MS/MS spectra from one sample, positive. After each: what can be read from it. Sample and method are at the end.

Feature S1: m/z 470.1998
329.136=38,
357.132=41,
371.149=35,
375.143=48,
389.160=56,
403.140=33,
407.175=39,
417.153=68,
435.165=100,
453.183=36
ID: Formula: undetermined. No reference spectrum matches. Retention 5.1 min.

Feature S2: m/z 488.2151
124.075=8 <C7H10NO+>,
144.080=13 <C10H10N+>,
182.096=4 <C13H12N+>,
184.111=5 <C13H14N+>,
192.101=4,
335.174=18 <C21H23N2O2+>,
442.213=3,
452.196=4,
470.206=100 <C28H28N3O4+ loss of H2O>,
488.220=7 <C28H30N3O5+ (precursor)>
ID: Likely formula C28H29N3O5 ([M+H]+, ion C28H30N3O5+). Estimated probability 0.88. Retention 5.1 min.

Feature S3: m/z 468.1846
359.147=33 <C20H23O6+>,
369.131=33 <C21H21O6+ loss of CH9NO4>,
373.126=33 <C20H21O7+ loss of C2H9NO3>,
387.138=49,
405.150=49,
415.126=45,
415.181=62 <C19H29NO9+•>,
433.141=100,
433.191=33,
451.152=49
ID: Tentative composition C22H30NO10+. Estimated probability 0.65. Retention 5.1 min.

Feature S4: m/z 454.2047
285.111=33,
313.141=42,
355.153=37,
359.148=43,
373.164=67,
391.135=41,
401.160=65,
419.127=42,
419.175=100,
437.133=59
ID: Likely formula C22H28O9 ([M+NH4]+, ion C22H32NO9+). Retention 5.1 min.

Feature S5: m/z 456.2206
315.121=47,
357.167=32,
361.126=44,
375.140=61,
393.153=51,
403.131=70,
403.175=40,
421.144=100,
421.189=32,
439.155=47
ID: Likely formula C22H30O9 ([M+NH4]+, ion C22H34NO9+). Retention 5.2 min.

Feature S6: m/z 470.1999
329.137=47 <C19H21O5+>,
357.132=56 <C20H21O6+>,
371.147=47 <C21H23O6+ loss of CH9NO4>,
375.144=54,
389.160=62,
407.171=47,
417.149=62,
435.119=44,
435.166=100,
453.183=50
ID: Likely formula C22H28O10 ([M+NH4]+, ion C22H32NO10+). Estimated probability 0.95. Retention 5.2 min.

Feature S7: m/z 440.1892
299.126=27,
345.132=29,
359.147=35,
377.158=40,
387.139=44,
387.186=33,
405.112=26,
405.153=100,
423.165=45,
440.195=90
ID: Precursor loses H2O + NH3 to 405.153. Formula: undetermined. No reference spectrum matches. Retention 5.2 min.

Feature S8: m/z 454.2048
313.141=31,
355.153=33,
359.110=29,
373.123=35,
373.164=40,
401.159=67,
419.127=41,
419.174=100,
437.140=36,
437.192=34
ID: Likely formula C22H28O9 ([M+NH4]+, ion C22H32NO9+). Retention 5.2 min.

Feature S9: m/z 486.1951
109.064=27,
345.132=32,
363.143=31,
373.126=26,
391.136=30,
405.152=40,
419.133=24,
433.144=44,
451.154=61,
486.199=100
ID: Low-mass fragments fit 109.064 C7H9O+. Formula: undetermined. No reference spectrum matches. Retention 5.2 min.

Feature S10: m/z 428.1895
315.121=34 <C18H19O5+>,
329.137=34 <C19H21O5+ loss of CH9NO4>,
333.132=53 <C18H21O6+ loss of C2H9NO3>,
347.148=47 <C19H23O6+ loss of CH7NO3>,
351.142=35 <C18H23O7+ loss of C2H7NO2>,
365.158=64 <C19H25O7+ loss of CH5NO2>,
375.142=72 <C20H23O7+ loss of 2 H2O + NH3>,
393.114=36,
393.155=100,
411.169=43
ID: Likely formula C20H26O9 ([M+NH4]+, ion C20H30NO9+). Estimated probability 0.96. Retention 5.3 min.

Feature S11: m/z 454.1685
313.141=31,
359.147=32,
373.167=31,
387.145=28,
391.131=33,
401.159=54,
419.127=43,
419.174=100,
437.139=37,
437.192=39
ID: Tentative composition C21H28NO10+. Retention 5.3 min.

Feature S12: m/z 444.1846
117.054=46 <C5H9O3+>,
289.105=36,
303.121=46 <C17H19O5+>,
331.116=37 <C18H19O6+>,
349.127=54 <C18H21O7+ loss of C2H9NO3>,
363.143=49 <C19H23O7+ loss of CH7NO3>,
377.123=36,
391.133=62,
391.182=35 <C17H29NO9+•>,
409.146=100
ID: The ion is C20H30NO10+. Estimated probability 1.00. Retention 5.3 min.

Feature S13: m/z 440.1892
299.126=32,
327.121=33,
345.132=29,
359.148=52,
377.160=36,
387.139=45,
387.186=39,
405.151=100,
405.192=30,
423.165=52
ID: Precursor loses H2O + NH3 to 405.151. Formula: undetermined. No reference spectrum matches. Retention 5.3 min.

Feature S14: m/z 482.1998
341.138=50 <C20H21O5+>,
359.148=33 <C20H23O6+>,
369.131=40 <C21H21O6+>,
383.148=48 <C22H23O6+ loss of CH9NO4>,
387.142=39 <C21H23O7+ loss of C2H9NO3>,
401.158=44 <C22H25O7+ loss of CH7NO3>,
419.169=40 <C22H27O8+ loss of CH5NO2>,
429.146=69,
447.162=100,
465.178=78
ID: The ion is C23H32NO10+. A better scan would help confirm this. Estimated probability 0.96. Retention 5.3 min.

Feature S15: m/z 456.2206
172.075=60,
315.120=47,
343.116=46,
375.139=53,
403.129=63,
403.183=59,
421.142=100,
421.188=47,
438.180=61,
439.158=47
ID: Tentative composition C22H34NO9+. Retention 5.3 min.

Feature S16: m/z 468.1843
355.154=44,
369.169=45,
387.139=56,
387.185=47,
405.151=61,
415.125=48,
415.181=60 <C19H29NO9+•>,
433.139=100,
433.188=69,
451.153=71
ID: The ion is C22H30NO10+. Estimated probability 0.97. Retention 5.3 min.

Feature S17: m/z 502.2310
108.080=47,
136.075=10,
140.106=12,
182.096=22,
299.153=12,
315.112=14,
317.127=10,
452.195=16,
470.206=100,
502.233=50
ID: Precursor loses CH4O to 470.206, C8H13NO5 to 299.153. Candidate ion formulas, none certain: C29H32N3O5+ 0.68. The first would be C29H31N3O5 as [M+H]+. Assuming C29H32N3O5+: fragments: 470.206 C28H28N3O4+, 452.195 C28H26N3O3+, 317.127 C20H17N2O2+, 315.112 C20H15N2O2+, 299.153 C21H19N2+, 182.096 C13H12N+, 140.106 C8H14NO+, 136.075 C8H10NO+, 108.080 C7H10N+. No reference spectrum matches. Retention 5.3 min.

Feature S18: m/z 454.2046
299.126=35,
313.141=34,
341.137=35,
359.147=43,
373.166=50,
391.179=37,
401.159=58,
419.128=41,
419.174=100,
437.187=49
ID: Likely formula C22H28O9 ([M+NH4]+, ion C22H32NO9+). Retention 5.3 min.

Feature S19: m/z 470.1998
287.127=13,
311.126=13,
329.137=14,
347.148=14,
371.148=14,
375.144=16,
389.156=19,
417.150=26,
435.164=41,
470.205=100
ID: Precursor loses H2O + NH3 to 435.164. Formula: undetermined. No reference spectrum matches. Retention 5.4 min.

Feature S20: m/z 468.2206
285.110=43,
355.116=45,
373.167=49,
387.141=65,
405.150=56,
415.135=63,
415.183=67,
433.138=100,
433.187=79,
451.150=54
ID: The ion is C23H34NO9+. Retention 5.4 min.

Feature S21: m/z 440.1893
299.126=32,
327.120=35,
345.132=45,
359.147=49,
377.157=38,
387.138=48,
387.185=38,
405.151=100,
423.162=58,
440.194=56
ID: Precursor loses NH3 to 423.162. Formula: undetermined. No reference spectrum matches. Retention 5.4 min.

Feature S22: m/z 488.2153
117.054=100 <C5H9O3+>,
161.080=10 <C7H13O4+>,
182.096=4,
249.132=1,
333.158=6 <C21H21N2O2+>,
349.153=4,
367.164=19 <C21H23N2O4+>,
470.207=2,
488.215=27 <C28H30N3O5+ (precursor)>
ID: Likely formula C28H29N3O5 ([M+H]+, ion C28H30N3O5+). Estimated probability 0.71. Retention 5.4 min.

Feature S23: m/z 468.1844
369.169=38,
373.125=42,
387.183=43,
405.149=40,
415.124=44,
415.181=69 <C19H29NO9+•>,
433.139=100,
433.189=58,
451.151=59,
468.183=50 <C22H30NO10+ (precursor)>
ID: The ion is C22H30NO10+. Estimated probability 0.97. Retention 5.4 min.

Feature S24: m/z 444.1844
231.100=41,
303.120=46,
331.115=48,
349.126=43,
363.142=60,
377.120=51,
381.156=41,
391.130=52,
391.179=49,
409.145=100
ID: Likely metal adduct ion. Estimated probability 0.62. Retention 5.5 min.

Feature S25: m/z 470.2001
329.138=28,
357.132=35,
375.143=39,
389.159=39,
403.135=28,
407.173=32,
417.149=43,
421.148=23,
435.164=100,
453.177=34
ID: Precursor loses H2O + NH3 to 435.164. Formula: undetermined. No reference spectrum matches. Retention 5.5 min.

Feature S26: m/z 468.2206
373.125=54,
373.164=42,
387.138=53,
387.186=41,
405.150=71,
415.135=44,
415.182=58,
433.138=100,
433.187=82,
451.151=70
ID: The ion is C23H34NO9+. A better scan would help confirm this. Retention 5.5 min.

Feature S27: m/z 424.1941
241.121=25 <C16H17O2+>,
283.131=28 <C18H19O3+>,
329.137=29 <C19H21O5+ loss of C2H9NO3>,
343.153=39 <C20H23O5+ loss of CH7NO3>,
361.163=37 <C20H25O6+ loss of CH5NO2>,
371.148=36 <C21H23O6+ loss of 2 H2O + NH3>,
389.119=32,
389.160=100,
407.129=27,
407.173=78
ID: Likely formula C21H26O8 ([M+NH4]+, ion C21H30NO8+). Estimated probability 0.92. Retention 5.5 min.

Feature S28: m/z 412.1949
317.137=36 <C18H21O5+ loss of C2H9NO3>,
331.152=53 <C19H23O5+ loss of CH7NO3>,
345.132=35 <C19H21O6+ loss of CH9NO2>,
349.164=49 <C19H25O6+ loss of CH5NO2>,
359.147=49 <C20H23O6+ loss of 2 H2O + NH3>,
377.114=33,
377.159=100,
380.242=36,
395.130=39,
395.174=65
ID: Likely formula C20H26O8 ([M+NH4]+, ion C20H30NO8+). Estimated probability 0.96. Retention 5.5 min.

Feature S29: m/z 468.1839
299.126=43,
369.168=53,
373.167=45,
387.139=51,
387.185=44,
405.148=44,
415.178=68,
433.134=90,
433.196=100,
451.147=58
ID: Tentative composition C22H30NO10+. Retention 5.5 min.

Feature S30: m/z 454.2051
313.142=46 <C19H21O4+>,
373.164=57 <C21H25O6+ loss of CH7NO3>,
387.142=30 <C21H23O7+ loss of CH9NO2>,
391.129=33,
391.179=35,
401.157=66 <C22H25O7+ loss of 2 H2O + NH3>,
419.128=41,
419.172=100,
437.136=31,
437.189=58
ID: Likely formula C22H28O9 ([M+NH4]+, ion C22H32NO9+). Class: Prenol lipids. Estimated probability 0.93. Retention 5.5 min.

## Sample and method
Source given for the study: environmental samples
Acquired on: Q Exactive
This injection: setting: Amazon rain-forest soil; method: C18 reverse phase, positive mode, Q Exactive; material: soil dissolved organic matter; extract: solid phase extraction (PPL), methanol
Title: Soil DOM
